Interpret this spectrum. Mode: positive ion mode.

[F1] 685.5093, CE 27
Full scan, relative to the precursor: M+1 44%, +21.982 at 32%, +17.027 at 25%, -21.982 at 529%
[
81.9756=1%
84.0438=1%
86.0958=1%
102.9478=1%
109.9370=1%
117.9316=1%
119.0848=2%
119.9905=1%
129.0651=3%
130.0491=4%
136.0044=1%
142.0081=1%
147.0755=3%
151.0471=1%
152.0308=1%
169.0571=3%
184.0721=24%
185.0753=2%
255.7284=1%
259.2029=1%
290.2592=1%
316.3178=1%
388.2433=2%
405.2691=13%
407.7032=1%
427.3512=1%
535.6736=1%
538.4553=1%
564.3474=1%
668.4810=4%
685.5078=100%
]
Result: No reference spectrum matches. No formula scored well. Neutral losses: NH3 to 668.4810. Small ions: 130.0491 C5H8NO3+, 119.0848 C9H11+. Elutes at 9.3 min.

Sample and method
Source: Helicoverpa armigera
Mass spectrometer: Thermo Fusion Tribrid Orbitrap
Study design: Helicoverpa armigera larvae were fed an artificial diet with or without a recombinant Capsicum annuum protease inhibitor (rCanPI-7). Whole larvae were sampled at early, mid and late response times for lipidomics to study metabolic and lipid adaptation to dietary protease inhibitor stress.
Medium: artificial diet
Time: early response (0.5-6 h)
Material: whole larvae
Treatment: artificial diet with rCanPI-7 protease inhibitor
Method: positive mode
Title: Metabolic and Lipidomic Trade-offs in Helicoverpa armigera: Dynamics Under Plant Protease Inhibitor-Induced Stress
